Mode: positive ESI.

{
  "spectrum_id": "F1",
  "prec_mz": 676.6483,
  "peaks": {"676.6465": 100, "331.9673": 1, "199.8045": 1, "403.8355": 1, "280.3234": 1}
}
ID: Likely inorganic or metal-containing ion.

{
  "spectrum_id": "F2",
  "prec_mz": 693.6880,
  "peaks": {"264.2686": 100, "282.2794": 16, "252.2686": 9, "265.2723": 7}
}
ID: Tentatively the lipid Cer 44:2;O2 (C44H85NO3, [M+NH4]+).
Annotated peaks: m/z 282.2794 C18H36NO+ | m/z 264.2686 C18H34N+ | m/z 252.2686 C17H34N+

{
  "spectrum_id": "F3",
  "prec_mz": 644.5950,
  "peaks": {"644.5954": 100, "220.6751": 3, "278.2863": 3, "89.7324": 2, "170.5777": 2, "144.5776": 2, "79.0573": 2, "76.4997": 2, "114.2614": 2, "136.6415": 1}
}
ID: Ion formula C40H79NNaO3+; adduct and structure open. Another ion of the same compound would help confirm this.

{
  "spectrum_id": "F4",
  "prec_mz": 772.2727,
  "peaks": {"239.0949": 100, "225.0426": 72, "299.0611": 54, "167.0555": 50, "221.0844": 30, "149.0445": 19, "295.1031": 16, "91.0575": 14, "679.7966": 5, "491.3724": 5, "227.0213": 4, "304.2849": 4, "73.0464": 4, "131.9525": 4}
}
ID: Likely siloxane background ion.

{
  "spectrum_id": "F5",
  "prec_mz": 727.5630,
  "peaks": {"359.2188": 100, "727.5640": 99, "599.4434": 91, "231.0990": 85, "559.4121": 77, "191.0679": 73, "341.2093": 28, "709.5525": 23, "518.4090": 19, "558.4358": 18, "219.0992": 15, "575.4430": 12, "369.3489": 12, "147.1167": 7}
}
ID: Probably CE 20:4;O2, C47H76O4, as [M+Na]+. Another ion of the same compound would help confirm this.
Annotated peaks: m/z 727.5640 C47H76NaO4+ (precursor) | m/z 709.5525 C47H74NaO3+ (H2O lost) | m/z 599.4434 C39H60NaO3+ (C8H16O lost) | m/z 575.4430 C37H60NaO3+ (C10H16O lost) | m/z 559.4121 C36H56NaO3+ (C11H20O lost) | m/z 518.4090 C34H55NaO2+• | m/z 359.2188 C20H32NaO4+ | m/z 341.2093 C20H30NaO3+ | m/z 231.0990 C12H16NaO3+ | m/z 219.0992 C11H16NaO3+ | m/z 191.0679 C9H12NaO3+ | m/z 147.1167 C11H15+

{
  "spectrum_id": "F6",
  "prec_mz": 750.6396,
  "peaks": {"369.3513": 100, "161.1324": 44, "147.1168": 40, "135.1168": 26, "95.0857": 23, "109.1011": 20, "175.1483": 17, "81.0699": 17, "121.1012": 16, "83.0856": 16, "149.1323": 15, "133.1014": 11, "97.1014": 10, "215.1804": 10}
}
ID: Formula candidates: C49H84NO4+ 0.60. The first would be C49H80O4 as [M+NH4]+. If C49H84NO4+: main product ions: 369.3513 C27H45+, 215.1804 C16H23+, 175.1483 C13H19+, 161.1324 C12H17+, 149.1323 C11H17+, 147.1168 C11H15+, 135.1168 C10H15+, 133.1014 C10H13+, 121.1012 C9H13+, 109.1011 C8H13+, 97.1014 C7H13+, 95.0857 C7H11+, 83.0856 C6H11+, 81.0699 C6H9+. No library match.

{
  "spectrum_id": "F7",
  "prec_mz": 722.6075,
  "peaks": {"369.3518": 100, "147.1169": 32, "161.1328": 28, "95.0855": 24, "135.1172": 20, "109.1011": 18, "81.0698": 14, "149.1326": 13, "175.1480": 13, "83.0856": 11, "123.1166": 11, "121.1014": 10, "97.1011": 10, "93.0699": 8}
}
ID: Probably CE 20:4;O2, C47H76O4, as [M+NH4]+.
Annotated peaks: m/z 369.3518 C27H45+ | m/z 175.1480 C13H19+ | m/z 161.1328 C12H17+ | m/z 149.1326 C11H17+ | m/z 147.1169 C11H15+ | m/z 135.1172 C10H15+ | m/z 123.1166 C9H15+ | m/z 121.1014 C9H13+ | m/z 109.1011 C8H13+ | m/z 97.1011 C7H13+ | m/z 95.0855 C7H11+ | m/z 93.0699 C7H9+ | m/z 83.0856 C6H11+ | m/z 81.0698 C6H9+

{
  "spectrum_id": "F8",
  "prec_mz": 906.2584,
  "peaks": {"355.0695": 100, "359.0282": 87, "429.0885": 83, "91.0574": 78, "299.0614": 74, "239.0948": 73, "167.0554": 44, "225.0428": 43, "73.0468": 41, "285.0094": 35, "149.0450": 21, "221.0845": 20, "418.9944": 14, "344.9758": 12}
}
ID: Likely siloxane background ion.

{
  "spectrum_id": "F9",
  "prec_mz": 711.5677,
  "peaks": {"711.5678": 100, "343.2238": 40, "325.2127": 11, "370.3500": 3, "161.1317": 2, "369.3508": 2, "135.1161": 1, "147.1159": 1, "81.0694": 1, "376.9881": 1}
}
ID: Tentatively the lipid CE 20:4;O (C47H76O3, [M+Na]+).
Annotated peaks: m/z 711.5678 C47H76NaO3+ (precursor) | m/z 343.2238 C20H32NaO3+

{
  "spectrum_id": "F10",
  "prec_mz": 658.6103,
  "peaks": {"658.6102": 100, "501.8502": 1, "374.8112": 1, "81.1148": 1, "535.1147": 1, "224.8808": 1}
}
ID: Ion formula C41H81NNaO3+; adduct and structure open. Another ion of the same compound would help confirm this.

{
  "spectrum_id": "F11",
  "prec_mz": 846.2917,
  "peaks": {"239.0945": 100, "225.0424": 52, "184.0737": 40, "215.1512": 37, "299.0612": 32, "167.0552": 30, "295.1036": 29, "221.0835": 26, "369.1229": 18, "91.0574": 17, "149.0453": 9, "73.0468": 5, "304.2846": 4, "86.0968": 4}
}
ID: Likely siloxane background ion.

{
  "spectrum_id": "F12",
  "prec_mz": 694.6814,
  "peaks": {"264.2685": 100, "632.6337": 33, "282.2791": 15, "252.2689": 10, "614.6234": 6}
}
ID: Formula candidates: C43H88N3O3+ 0.82. The first would be C43H87N3O3 as [M+H]+. If C43H88N3O3+: main product ions: 632.6337 C42H82NO2+, 614.6234 C42H80NO+, 282.2791 C18H36NO+, 264.2685 C18H34N+, 252.2689 C17H34N+. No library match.

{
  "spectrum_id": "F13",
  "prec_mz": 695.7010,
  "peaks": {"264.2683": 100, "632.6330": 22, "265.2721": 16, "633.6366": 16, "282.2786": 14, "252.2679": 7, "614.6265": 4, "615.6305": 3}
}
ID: C44H91N2O3+; most likely C44H87NO3 as [M+NH4]+. No structure assigned.
Annotated peaks: m/z 632.6330 C42H82NO2+ (C2H9NO lost) | m/z 282.2786 C18H36NO+ | m/z 264.2683 C18H34N+ | m/z 252.2679 C17H34N+

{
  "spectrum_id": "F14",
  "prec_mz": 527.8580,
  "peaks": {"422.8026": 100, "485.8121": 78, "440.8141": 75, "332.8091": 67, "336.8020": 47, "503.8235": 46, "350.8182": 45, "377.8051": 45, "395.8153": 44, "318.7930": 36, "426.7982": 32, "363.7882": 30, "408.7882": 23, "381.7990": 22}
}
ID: Likely inorganic or metal-containing ion.

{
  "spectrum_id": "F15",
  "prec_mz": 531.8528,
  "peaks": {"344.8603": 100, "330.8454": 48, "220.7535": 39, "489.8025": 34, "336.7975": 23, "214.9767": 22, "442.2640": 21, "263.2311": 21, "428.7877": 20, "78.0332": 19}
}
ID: Likely inorganic or metal-containing ion.

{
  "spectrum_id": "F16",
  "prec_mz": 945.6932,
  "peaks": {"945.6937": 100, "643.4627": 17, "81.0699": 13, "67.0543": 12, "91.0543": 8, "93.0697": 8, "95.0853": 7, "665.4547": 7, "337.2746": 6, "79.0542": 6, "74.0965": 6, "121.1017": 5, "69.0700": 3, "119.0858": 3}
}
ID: Tentative composition C61H94NaO6+.
Annotated peaks: m/z 945.6937 C61H94NaO6+ (precursor) | m/z 665.4547 C43H62NaO4+ | m/z 337.2746 C21H37O3+ | m/z 121.1017 C9H13+ | m/z 119.0858 C9H11+ | m/z 95.0853 C7H11+ | m/z 93.0697 C7H9+ | m/z 91.0543 C7H7+ | m/z 81.0699 C6H9+ | m/z 79.0542 C6H7+ | m/z 69.0700 C5H9+ | m/z 67.0543 C5H7+

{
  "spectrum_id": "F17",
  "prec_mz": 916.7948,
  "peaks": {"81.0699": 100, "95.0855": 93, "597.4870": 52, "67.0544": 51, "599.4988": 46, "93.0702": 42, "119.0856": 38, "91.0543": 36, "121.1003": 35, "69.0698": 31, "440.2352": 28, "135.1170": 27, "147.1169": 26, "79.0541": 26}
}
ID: Tentative composition C57H106NO7+. This spectrum alone may not be enough to confirm it.
Annotated peaks: m/z 147.1169 C11H15+ | m/z 135.1170 C10H15+ | m/z 121.1003 C9H13+ | m/z 119.0856 C9H11+ | m/z 95.0855 C7H11+ | m/z 93.0702 C7H9+ | m/z 91.0543 C7H7+ | m/z 81.0699 C6H9+ | m/z 79.0541 C6H7+ | m/z 69.0698 C5H9+ | m/z 67.0544 C5H7+

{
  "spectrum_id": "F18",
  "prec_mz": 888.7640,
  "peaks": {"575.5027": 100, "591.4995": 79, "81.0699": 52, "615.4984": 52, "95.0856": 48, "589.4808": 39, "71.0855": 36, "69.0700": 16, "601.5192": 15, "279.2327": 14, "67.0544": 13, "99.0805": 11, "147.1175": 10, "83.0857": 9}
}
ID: Tentative composition C55H102NO7+.
Annotated peaks: m/z 615.4984 C39H67O5+ | m/z 601.5192 C39H69O4+ | m/z 591.4995 C37H67O5+ | m/z 575.5027 C37H67O4+ | m/z 279.2327 C18H31O2+ | m/z 147.1175 C11H15+ | m/z 99.0805 C6H11O+ | m/z 95.0856 C7H11+ | m/z 83.0857 C6H11+ | m/z 81.0699 C6H9+ | m/z 71.0855 C5H11+ | m/z 69.0700 C5H9+ | m/z 67.0544 C5H7+

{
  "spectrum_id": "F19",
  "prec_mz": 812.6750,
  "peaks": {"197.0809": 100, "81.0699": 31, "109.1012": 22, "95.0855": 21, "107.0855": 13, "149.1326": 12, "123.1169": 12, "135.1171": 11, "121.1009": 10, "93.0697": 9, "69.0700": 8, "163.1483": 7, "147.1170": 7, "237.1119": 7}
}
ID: Tentative composition C51H90NO6+. This spectrum alone may not be enough to confirm it.
Annotated peaks: m/z 237.1119 C13H17O4+ | m/z 197.0809 C10H13O4+ | m/z 163.1483 C12H19+ | m/z 149.1326 C11H17+ | m/z 147.1170 C11H15+ | m/z 135.1171 C10H15+ | m/z 123.1169 C9H15+ | m/z 121.1009 C9H13+ | m/z 109.1012 C8H13+ | m/z 107.0855 C8H11+ | m/z 95.0855 C7H11+ | m/z 93.0697 C7H9+ | m/z 81.0699 C6H9+ | m/z 69.0700 C5H9+

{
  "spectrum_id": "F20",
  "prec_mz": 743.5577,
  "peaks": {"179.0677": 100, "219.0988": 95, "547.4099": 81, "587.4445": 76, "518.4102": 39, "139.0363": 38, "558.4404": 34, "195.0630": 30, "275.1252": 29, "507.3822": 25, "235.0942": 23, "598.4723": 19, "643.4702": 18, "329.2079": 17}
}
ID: C47H76NaO5+; most likely C47H76O5 as [M+Na]+. No structure assigned. Another ion of the same compound would help confirm this.
Annotated peaks: m/z 643.4702 C41H64NaO4+ (C6H12O lost) | m/z 598.4723 C40H63NaO2+• | m/z 558.4404 C37H59NaO2+• | m/z 518.4102 C34H55NaO2+• | m/z 329.2079 C19H30NaO3+ | m/z 275.1252 C14H20NaO4+ | m/z 235.0942 C11H16NaO4+ | m/z 219.0988 C11H16NaO3+ | m/z 195.0630 C8H12NaO4+ | m/z 179.0677 C8H12NaO3+ | m/z 139.0363 C5H8NaO3+

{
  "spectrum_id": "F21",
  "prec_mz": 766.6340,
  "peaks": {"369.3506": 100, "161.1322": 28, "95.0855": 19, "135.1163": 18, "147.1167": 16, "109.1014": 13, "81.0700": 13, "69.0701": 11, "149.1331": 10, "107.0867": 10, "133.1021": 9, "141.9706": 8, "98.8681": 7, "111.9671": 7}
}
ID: Small ions: 161.1322 C12H17+, 147.1167 C11H15+, 109.1014 C8H13+, 95.0855 C7H11+, 81.0700 C6H9+, 69.0701 C5H9+. No formula scored well. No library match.

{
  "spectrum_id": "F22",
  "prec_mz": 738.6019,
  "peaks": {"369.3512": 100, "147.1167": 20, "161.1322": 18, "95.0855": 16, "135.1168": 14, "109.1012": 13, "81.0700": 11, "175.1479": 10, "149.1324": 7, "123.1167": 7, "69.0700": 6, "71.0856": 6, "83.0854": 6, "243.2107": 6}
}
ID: [M+NH4]+ of C47H76O5; a weak lead is CCCCCC(O)C=CC1C(O)CC(=O)C1CC=CCCCC(=O)OC1CCC2(C)C(=CCC3C2CCC2(C)C(C(C)CCCC(C)C)CCC32)C1 or something close to it.
Annotated peaks: m/z 369.3512 C27H45+ | m/z 243.2107 C18H27+ | m/z 175.1479 C13H19+ | m/z 161.1322 C12H17+ | m/z 149.1324 C11H17+ | m/z 147.1167 C11H15+ | m/z 135.1168 C10H15+ | m/z 123.1167 C9H15+ | m/z 109.1012 C8H13+ | m/z 95.0855 C7H11+ | m/z 83.0854 C6H11+ | m/z 81.0700 C6H9+ | m/z 71.0856 C5H11+ | m/z 69.0700 C5H9+
Ranked candidates for C47H76O5 [M+NH4]+: CCCCCC(O)C=CC1C(O)CC(=O)C1CC=CCCCC(=O)OC1CCC2(C)C(=CCC3C2CCC2(C)C(C(C)CCCC(C)C)CCC32)C1 41% | not listed 59%

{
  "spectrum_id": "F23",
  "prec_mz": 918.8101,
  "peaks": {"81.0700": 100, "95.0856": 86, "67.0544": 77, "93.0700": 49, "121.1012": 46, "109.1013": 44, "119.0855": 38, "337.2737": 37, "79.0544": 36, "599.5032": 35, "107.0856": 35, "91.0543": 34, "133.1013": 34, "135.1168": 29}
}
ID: C57H108NO7+; most likely C57H104O7 as [M+NH4]+. No structure assigned.
Annotated peaks: m/z 337.2737 C21H37O3+ | m/z 135.1168 C10H15+ | m/z 133.1013 C10H13+ | m/z 121.1012 C9H13+ | m/z 119.0855 C9H11+ | m/z 109.1013 C8H13+ | m/z 107.0856 C8H11+ | m/z 95.0856 C7H11+ | m/z 93.0700 C7H9+ | m/z 91.0543 C7H7+ | m/z 81.0700 C6H9+ | m/z 79.0544 C6H7+ | m/z 67.0544 C5H7+

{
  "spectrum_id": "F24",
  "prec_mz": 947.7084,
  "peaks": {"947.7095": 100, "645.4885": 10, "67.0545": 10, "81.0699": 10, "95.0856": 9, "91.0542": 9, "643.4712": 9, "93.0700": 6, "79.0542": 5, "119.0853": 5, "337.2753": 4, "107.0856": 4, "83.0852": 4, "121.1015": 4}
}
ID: Tentative composition C61H96NaO6+.
Annotated peaks: m/z 947.7095 C61H96NaO6+ (precursor) | m/z 645.4885 C43H65O4+ | m/z 121.1015 C9H13+ | m/z 119.0853 C9H11+ | m/z 107.0856 C8H11+ | m/z 95.0856 C7H11+ | m/z 93.0700 C7H9+ | m/z 91.0542 C7H7+ | m/z 83.0852 C6H11+ | m/z 81.0699 C6H9+ | m/z 79.0542 C6H7+ | m/z 67.0545 C5H7+

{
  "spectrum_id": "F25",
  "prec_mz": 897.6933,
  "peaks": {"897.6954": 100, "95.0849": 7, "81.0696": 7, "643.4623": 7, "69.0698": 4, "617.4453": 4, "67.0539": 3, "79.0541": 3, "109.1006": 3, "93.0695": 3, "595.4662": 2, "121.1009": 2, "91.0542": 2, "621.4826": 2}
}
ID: C57H94NaO6+; most likely C57H94O6 as [M+Na]+. No structure assigned.
Annotated peaks: m/z 897.6954 C57H94NaO6+ (precursor) | m/z 121.1009 C9H13+ | m/z 109.1006 C8H13+ | m/z 95.0849 C7H11+ | m/z 93.0695 C7H9+ | m/z 91.0542 C7H7+ | m/z 81.0696 C6H9+ | m/z 79.0541 C6H7+ | m/z 69.0698 C5H9+ | m/z 67.0539 C5H7+

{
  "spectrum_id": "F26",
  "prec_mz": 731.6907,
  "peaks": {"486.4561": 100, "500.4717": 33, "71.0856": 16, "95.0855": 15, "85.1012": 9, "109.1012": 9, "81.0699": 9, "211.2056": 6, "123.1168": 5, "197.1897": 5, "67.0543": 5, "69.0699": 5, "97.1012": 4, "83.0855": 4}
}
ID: Small ions: 123.1168 C9H15+, 109.1012 C8H13+, 95.0855 C7H11+, 85.1012 C6H13+, 81.0699 C6H9+, 71.0856 C5H11+. No formula scored well. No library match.

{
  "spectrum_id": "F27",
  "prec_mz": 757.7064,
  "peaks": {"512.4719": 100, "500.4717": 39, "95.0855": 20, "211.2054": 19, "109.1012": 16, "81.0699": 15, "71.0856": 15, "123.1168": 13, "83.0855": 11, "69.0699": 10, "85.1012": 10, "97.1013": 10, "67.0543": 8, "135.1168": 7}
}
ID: Small ions: 135.1168 C10H15+, 123.1168 C9H15+, 109.1012 C8H13+, 97.1013 C7H13+, 95.0855 C7H11+, 85.1012 C6H13+, 83.0855 C6H11+, 81.0699 C6H9+, 71.0856 C5H11+, 69.0699 C5H9+, 67.0543 C5H7+. No formula scored well. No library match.

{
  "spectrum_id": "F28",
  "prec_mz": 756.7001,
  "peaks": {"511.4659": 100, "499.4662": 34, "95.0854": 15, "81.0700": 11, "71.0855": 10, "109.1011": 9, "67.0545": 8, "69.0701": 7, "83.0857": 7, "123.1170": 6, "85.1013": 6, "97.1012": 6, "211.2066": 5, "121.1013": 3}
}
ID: Small ions: 123.1170 C9H15+, 109.1011 C8H13+, 97.1012 C7H13+, 95.0854 C7H11+, 85.1013 C6H13+, 83.0857 C6H11+, 81.0700 C6H9+, 71.0855 C5H11+, 69.0701 C5H9+, 67.0545 C5H7+. No formula scored well. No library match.

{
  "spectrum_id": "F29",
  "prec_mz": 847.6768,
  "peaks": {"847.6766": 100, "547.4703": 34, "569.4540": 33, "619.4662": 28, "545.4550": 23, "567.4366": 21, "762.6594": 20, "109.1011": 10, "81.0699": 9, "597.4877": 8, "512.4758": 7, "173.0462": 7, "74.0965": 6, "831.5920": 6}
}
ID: Tentative composition C53H92NaO6+.
Annotated peaks: m/z 847.6766 C53H92NaO6+ (precursor) | m/z 597.4877 C39H65O4+ | m/z 569.4540 C35H62NaO4+ | m/z 547.4703 C33H64NaO4+ | m/z 545.4550 C33H62NaO4+ | m/z 109.1011 C8H13+ | m/z 81.0699 C6H9+
